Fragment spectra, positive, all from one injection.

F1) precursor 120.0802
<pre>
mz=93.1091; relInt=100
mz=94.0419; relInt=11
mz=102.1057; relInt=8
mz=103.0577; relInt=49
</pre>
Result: Ion formula C8H10N+; adduct and structure open. A better scan would help confirm this. Some main peaks are unassigned, so the spectrum may be mixed. Retention 477 s.

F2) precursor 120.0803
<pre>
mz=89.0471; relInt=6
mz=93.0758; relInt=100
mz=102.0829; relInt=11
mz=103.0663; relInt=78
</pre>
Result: Tentative composition C8H10N+. A better scan would help confirm this. Some main peaks are unassigned, so the spectrum may be mixed. Retention 479 s.

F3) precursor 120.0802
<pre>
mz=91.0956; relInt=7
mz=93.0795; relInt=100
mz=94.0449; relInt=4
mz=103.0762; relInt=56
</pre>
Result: Tentative composition C8H10N+. A better scan would help confirm this. Some main peaks are unassigned, so the spectrum may be mixed. Retention 483 s.

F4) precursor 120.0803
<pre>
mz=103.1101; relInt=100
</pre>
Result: Tentative composition C8H10N+. A better scan would help confirm this. Some main peaks are unassigned, so the spectrum may be mixed. Retention 485 s.

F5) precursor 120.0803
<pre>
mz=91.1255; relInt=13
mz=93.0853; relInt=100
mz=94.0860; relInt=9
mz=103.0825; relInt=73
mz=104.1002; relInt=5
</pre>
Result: Tentative composition C8H10N+. A better scan would help confirm this. Some main peaks are unassigned, so the spectrum may be mixed. Retention 486 s.

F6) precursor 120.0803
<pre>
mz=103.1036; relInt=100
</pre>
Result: Tentative composition C8H10N+. A better scan would help confirm this. Some main peaks are unassigned, so the spectrum may be mixed. Retention 486 s.

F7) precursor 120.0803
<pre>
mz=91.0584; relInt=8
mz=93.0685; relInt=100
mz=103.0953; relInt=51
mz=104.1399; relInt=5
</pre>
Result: Tentative composition C8H10N+. A better scan would help confirm this. Retention 487 s.
Peak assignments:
  93.0685 = C7H9+ (loss of HCN)

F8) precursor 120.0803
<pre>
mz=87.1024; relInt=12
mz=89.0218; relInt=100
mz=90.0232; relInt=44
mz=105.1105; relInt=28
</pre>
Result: Tentative composition C8H10N+. A better scan would help confirm this. Some main peaks are unassigned, so the spectrum may be mixed. Retention 488 s.

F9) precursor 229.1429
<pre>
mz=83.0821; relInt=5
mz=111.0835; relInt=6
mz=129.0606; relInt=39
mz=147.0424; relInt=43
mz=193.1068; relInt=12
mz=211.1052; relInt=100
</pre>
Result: Tentative composition C12H21O4+. A better scan would help confirm this. Some main peaks are unassigned, so the spectrum may be mixed. Retention 489 s.

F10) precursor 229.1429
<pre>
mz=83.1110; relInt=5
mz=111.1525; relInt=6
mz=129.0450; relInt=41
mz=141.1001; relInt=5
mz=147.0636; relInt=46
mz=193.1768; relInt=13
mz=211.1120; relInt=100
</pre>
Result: Tentative composition C12H21O4+. A better scan would help confirm this. Some main peaks are unassigned, so the spectrum may be mixed. Retention 490 s.

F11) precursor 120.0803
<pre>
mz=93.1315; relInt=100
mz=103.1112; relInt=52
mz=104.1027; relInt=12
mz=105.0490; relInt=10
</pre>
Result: Tentative composition C8H10N+. A better scan would help confirm this. Some main peaks are unassigned, so the spectrum may be mixed. Retention 490 s.

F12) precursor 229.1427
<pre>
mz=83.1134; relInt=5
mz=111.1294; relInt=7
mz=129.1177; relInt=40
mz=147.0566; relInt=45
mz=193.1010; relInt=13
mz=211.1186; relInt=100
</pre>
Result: Ion formula C12H21O4+; adduct and structure open. A better scan would help confirm this. Some main peaks are unassigned, so the spectrum may be mixed. Retention 491 s.

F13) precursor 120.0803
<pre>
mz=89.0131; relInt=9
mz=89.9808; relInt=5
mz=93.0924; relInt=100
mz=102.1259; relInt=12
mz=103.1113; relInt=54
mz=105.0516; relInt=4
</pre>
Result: Tentative composition C8H10N+. A better scan would help confirm this. Some main peaks are unassigned, so the spectrum may be mixed. Retention 491 s.

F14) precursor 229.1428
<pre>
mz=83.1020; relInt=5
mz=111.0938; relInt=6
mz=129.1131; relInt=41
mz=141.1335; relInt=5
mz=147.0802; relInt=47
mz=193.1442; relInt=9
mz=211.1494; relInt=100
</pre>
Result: Tentative composition C12H21O4+. A better scan would help confirm this. Some main peaks are unassigned, so the spectrum may be mixed. Retention 492 s.

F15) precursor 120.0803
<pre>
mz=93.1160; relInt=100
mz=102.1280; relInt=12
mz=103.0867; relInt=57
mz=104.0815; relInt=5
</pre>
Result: Tentative composition C8H10N+. A better scan would help confirm this. Some main peaks are unassigned, so the spectrum may be mixed. Retention 492 s.

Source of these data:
Source: Homo sapiens
MS platform: LTQ Orbitrap Velos (Thermo Scientific)
Material: maternal plasma
Dataset: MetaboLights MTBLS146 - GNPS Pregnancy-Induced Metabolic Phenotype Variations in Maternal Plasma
